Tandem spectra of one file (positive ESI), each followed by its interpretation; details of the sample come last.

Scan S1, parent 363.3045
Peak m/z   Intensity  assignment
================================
57.070     40         C4H9+
67.055     47         C5H7+
69.070     290        C5H9+
73.029     36
79.055     38         C6H7+
81.070     775        C6H9+
83.086     103        C6H11+
95.085     222        C7H11+
107.086    58         C8H11+
109.101    293        C8H13+
129.070    48         C10H9+
131.086    54         C10H11+
143.086    47         C11H11+
145.101    48         C11H13+
147.117    36         C11H15+
157.101    386        C12H13+
159.117    49         C12H15+
169.102    44         C13H13+
171.117    39         C13H15+
183.117    170        C14H15+
185.132    107        C14H17+
197.132    116        C15H17+
199.148    123        C15H19+
209.133    49         C16H17+
211.149    253        C16H19+
213.164    41         C16H21+
225.164    154        C17H21+
237.164    44         C18H21+
239.179    96         C18H23+
251.179    58         C19H23+
253.195    35         C19H25+
279.210    53         C21H27+ loss of C6H12
281.226    45         C21H29+ loss of C6H10
293.226    115        C22H29+ loss of C5H10
295.241    35         C22H31+ loss of C5H8
363.305    999        C27H39+ (precursor)
Call: Ion formula probably C27H39+. Confidence 0.78. Observed at 371 s.

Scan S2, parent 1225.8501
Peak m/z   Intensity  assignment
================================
60.045     399        C2H6NO+
84.044     102        C4H6NO+
126.055    999        C6H8NO2+
138.054    64
144.066    234        C6H10NO3+
186.076    220        C8H12NO4+
204.087    800        C8H14NO5+
222.214    67
239.868    53
249.796    51
264.268    106        C18H34N+
282.279    278        C18H36NO+
296.292    77
300.288    81
373.435    65
474.865    57
670.689    63
680.655    209
698.670    60
730.753    66
754.204    58
Call: Ion C63H121N2O20+, likely [M+H]+ of C63H120N2O20; structure open. Class: Sphingolipids. Confidence 0.80. Observed at 382 s.

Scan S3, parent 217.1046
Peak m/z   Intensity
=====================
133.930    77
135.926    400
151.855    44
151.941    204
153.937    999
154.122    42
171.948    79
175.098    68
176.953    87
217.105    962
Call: Reads as inorganic or metal-containing ion. Confidence 0.80. Observed at 384 s.

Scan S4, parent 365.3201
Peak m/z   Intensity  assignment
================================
55.054     29         C4H7+
57.071     49         C4H9+
69.070     100        C5H9+
71.086     38         C5H11+
81.070     620        C6H9+
83.086     125        C6H11+
93.070     36         C7H9+
95.085     55         C7H11+
97.101     80         C7H13+
105.070    46         C8H9+
109.101    86         C8H13+
111.116    35         C8H15+
131.086    25         C10H11+
133.101    31         C10H13+
145.101    46         C11H13+
155.085    51         C12H11+
157.101    366        C12H13+
159.117    32         C12H15+
169.101    26         C13H13+
171.117    126        C13H15+
183.117    127        C14H15+
185.133    37         C14H17+
197.132    130        C15H17+
199.148    46         C15H19+
211.148    180        C16H19+
213.163    35         C16H21+
225.164    125        C17H21+
239.179    117        C18H23+
257.227    28         C19H29+
365.320    999        C27H41+ (precursor)
Call: Ion C27H41+, likely [M+H-2H2O]+ of C27H44O2; structure open. Class: Steroids and steroid derivatives. Confidence 0.82. Observed at 386 s.

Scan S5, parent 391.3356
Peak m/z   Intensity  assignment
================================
55.055     163        C4H7+
57.070     155        C4H9+
69.070     425        C5H9+
81.070     939        C6H9+
83.086     126        C6H11+
95.086     244        C7H11+
97.101     208        C7H13+
107.086    111        C8H11+
109.101    235        C8H13+
121.101    56         C9H13+
123.117    111        C9H15+
131.086    107        C10H11+
135.117    66         C10H15+
137.132    131        C10H17+
145.102    114        C11H13+
149.023    343
155.085    124        C12H11+
157.101    474        C12H13+
169.101    97         C13H13+
171.117    134        C13H15+
183.117    213        C14H15+
185.133    176        C14H17+
195.117    55         C15H15+
197.132    265        C15H17+
199.149    128        C15H19+
209.133    124        C16H17+
211.148    266        C16H19+
213.164    111        C16H21+
223.149    104        C17H19+
225.163    282        C17H21+
237.164    60         C18H21+
251.180    143        C19H23+
253.195    155        C19H25+
279.211    181        C21H27+
293.225    351        C22H29+ loss of C7H14
391.336    999        C29H43+ (precursor)
Call: Ion formula probably C29H43+. Class: Steroids and steroid derivatives. Confidence 0.76. Observed at 388 s.

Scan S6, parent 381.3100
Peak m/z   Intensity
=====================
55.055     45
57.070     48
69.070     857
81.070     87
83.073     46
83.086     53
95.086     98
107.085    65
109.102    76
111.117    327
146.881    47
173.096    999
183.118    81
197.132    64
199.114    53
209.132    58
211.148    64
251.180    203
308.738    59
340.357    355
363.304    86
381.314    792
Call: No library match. Formula: undetermined. Small ions: 111.117 C8H15+, 109.102 C8H13+, 107.085 C8H11+, 95.086 C7H11+, 83.086 C6H11+, 81.070 C6H9+, 69.070 C5H9+. Observed at 388 s.

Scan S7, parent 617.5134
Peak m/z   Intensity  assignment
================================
57.034     275        C3H5O+
57.070     999        C4H9+
69.070     46         C5H9+
71.086     885        C5H11+
83.086     48         C6H11+
85.065     52         C5H9O+
85.101     589        C6H13+
97.065     125        C6H9O+
97.101     48         C7H13+
99.117     96         C7H15+
133.101    113        C10H13+
145.101    112        C11H13+
163.112    264        C11H15O+
165.128    170        C11H17O+
191.142    44         C13H19O+
199.148    100        C15H19+
201.128    53         C14H17O+
217.160    99
231.174    133        C16H23O+
297.219    44
315.231    225        C21H31O2+
Call: Ion formula probably C39H69O5+. Confidence 0.58. Observed at 397 s.

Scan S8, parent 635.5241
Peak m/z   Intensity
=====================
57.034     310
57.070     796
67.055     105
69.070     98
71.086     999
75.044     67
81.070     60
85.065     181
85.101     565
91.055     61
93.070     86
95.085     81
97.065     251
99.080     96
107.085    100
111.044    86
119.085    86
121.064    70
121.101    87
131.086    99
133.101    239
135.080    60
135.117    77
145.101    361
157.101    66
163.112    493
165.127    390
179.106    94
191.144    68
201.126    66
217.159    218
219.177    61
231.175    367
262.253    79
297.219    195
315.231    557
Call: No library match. Ranked ion formulas (unconfirmed): C39H71O6+ (96% of fragment height). The first would be C39H70O6 as [M+H]+. Assuming C39H71O6+: peaks explained: 315.231 C21H31O2+, 231.175 C16H23O+, 217.159 C15H21O+, 191.144 C13H19O+, 179.106 C11H15O2+, 165.127 C11H17O+, 163.112 C11H15O+, 157.101 C12H13+, 145.101 C11H13+, 135.117 C10H15+, 135.080 C9H11O+, 133.101 C10H13+, 131.086 C10H11+, 121.101 C9H13+, 121.064 C8H9O+, 119.085 C9H11+, 111.044 C6H7O2+, 107.085 C8H11+, 99.080 C6H11O+, 97.065 C6H9O+, 95.085 C7H11+, 93.070 C7H9+, 91.055 C7H7+, 85.101 C6H13+, 85.065 C5H9O+, 81.070 C6H9+, 75.044 C3H7O2+, 71.086 C5H11+, 69.070 C5H9+, 67.055 C5H7+, 57.070 C4H9+, 57.034 C3H5O+. Observed at 398 s.

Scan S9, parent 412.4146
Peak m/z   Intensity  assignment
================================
57.070     40         C4H9+
58.066     351        C3H8N+
71.086     53         C5H11+
75.044     41         C3H7O2+
76.076     999        C3H10NO+
113.000    260
394.407    41
412.415    398        C26H54NO2+ (precursor)
Call: Likely N-(2-hydroxypropyl)tricosanamide, CCCCCCCCCCCCCCCCCCCCCCC(=O)NCC(C)O or a close isomer (C26H53NO2, [M+H]+). Class: Fatty Acyls. Confidence 0.72. Observed at 402 s.
Candidates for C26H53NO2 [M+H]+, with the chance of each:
- N-(2-hydroxypropyl)tricosanamide, CCCCCCCCCCCCCCCCCCCCCCC(=O)NCC(C)O: 72%
- none of these: 28%

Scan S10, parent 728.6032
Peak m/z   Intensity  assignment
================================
60.045     272        C2H6NO+
67.054     79         C5H7+
69.070     53         C5H9+
79.054     69         C6H7+
81.070     124        C6H9+
83.086     58         C6H11+
93.070     90         C7H9+
95.085     157        C7H11+
97.101     58         C7H13+
107.085    61         C8H11+
109.101    82         C8H13+
121.101    121        C9H13+
135.117    68         C10H15+
270.279    389        C17H36NO+
278.284    232        C19H36N+
296.294    224        C19H38NO+
314.304    114        C19H40NO2+
530.526    53
548.540    999        C36H70NO2+
549.542    200
566.551    265        C36H72NO3+
567.556    47
Call: Ion C42H82NO8+, likely [M+H]+ of C42H81NO8; structure open. Confidence 0.82. Observed at 403 s.

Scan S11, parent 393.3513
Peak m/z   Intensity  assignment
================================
57.070     130        C4H9+
69.070     121        C5H9+
71.086     117        C5H11+
79.054     33         C6H7+
81.070     562        C6H9+
83.086     58         C6H11+
85.101     48         C6H13+
89.060     38
95.086     47         C7H11+
97.101     47         C7H13+
105.070    32         C8H9+
107.086    29         C8H11+
111.117    45         C8H15+
121.101    27         C9H13+
131.085    37         C10H11+
133.101    27         C10H13+
145.101    47         C11H13+
157.101    510        C12H13+
159.117    42         C12H15+
171.117    106        C13H15+
183.117    166        C14H15+
185.132    35         C14H17+
197.133    130        C15H17+
211.148    151        C16H19+
213.165    53         C16H21+
214.811    26
225.164    112        C17H21+
239.179    55         C18H23+
253.195    40         C19H25+
295.240    38
302.705    25
361.152    26
385.798    30
393.351    999        C29H45+ (precursor)
Call: Ion C29H45+, likely [M+H-2H2O]+ of C29H48O2; structure open. Class: Steroids and steroid derivatives. Confidence 0.77. Observed at 409 s.

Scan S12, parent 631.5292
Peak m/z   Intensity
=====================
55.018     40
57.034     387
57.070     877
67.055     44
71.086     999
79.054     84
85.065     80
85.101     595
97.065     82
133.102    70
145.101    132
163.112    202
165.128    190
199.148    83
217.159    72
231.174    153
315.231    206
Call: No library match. Ranked ion formulas (unconfirmed): C40H71O5+ (100% of fragment height). The first would be C40H70O5 as [M+H]+. Assuming C40H71O5+: fragment formulas: 315.231 C21H31O2+, 231.174 C16H23O+, 217.159 C15H21O+, 199.148 C15H19+, 165.128 C11H17O+, 163.112 C11H15O+, 145.101 C11H13+, 133.102 C10H13+, 97.065 C6H9O+, 85.101 C6H13+, 85.065 C5H9O+, 79.054 C6H7+, 71.086 C5H11+, 67.055 C5H7+, 57.070 C4H9+, 57.034 C3H5O+, 55.018 C3H3O+. Observed at 410 s.

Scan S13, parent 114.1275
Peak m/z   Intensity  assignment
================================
56.050     99         C3H6N+ loss of C4H10
58.066     999        C3H8N+ loss of C4H8
59.061     136
69.045     42
70.065     48         C4H8N+ loss of C3H8
71.086     164        C5H11+ loss of C2H5N
72.081     98         C4H10N+ loss of C3H6
73.076     324
74.060     43
74.097     42         C4H12N+ loss of C3H4
96.081     48
114.128    339        C7H16N+ (precursor)
Call: Ion C7H16N+, likely [M+H]+ of C7H15N; structure open. Confidence 0.74. Observed at 411 s.
Candidates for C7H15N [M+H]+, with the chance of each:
- N-ethenyl-3-methylbutan-1-amine, C=CNCCC(C)C: 6%
- 1-(3-methylbutyl)aziridine, CC(C)CCN1CC1: 5%
- none of these: 89%

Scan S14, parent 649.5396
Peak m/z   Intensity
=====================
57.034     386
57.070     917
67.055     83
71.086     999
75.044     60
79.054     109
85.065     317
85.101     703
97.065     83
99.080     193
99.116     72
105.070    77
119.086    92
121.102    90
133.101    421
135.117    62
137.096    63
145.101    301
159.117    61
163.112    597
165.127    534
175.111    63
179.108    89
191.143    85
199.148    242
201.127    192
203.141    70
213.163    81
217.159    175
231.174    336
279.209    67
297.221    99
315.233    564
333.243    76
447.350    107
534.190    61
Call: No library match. Ranked ion formulas (unconfirmed): C40H73O6+ (97% of fragment height). The first would be C40H72O6 as [M+H]+. Assuming C40H73O6+: fragment formulas: 333.243 C21H33O3+, 315.233 C21H31O2+, 297.221 C21H29O+, 279.209 C21H27+, 231.174 C16H23O+, 217.159 C15H21O+, 213.163 C16H21+, 201.127 C14H17O+, 199.148 C15H19+, 191.143 C13H19O+, 179.108 C11H15O2+, 175.111 C12H15O+, 165.127 C11H17O+, 163.112 C11H15O+, 159.117 C12H15+, 145.101 C11H13+, 137.096 C9H13O+, 135.117 C10H15+, 133.101 C10H13+, 121.102 C9H13+, 119.086 C9H11+, 105.070 C8H9+, 99.116 C7H15+, 99.080 C6H11O+, 97.065 C6H9O+, 85.101 C6H13+, 85.065 C5H9O+, 79.054 C6H7+, 75.044 C3H7O2+, 71.086 C5H11+, 67.055 C5H7+, 57.070 C4H9+, 57.034 C3H5O+. Observed at 412 s.

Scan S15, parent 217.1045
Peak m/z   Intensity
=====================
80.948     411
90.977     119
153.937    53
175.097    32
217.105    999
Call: Reads as inorganic or metal-containing ion. Confidence 0.80. Observed at 412 s.

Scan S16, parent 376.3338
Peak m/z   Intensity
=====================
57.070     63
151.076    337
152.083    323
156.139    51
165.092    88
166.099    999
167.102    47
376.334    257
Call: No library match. Formula: undetermined. Small ions: 156.139 C9H18NO+, 57.070 C4H9+. Observed at 418 s.

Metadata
Source given for the study: environmental samples
MS platform: Q Exactive
Preparation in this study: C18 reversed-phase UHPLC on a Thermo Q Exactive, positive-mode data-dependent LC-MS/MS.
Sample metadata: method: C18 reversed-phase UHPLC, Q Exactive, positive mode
Title: EMP 500 Metabolomics
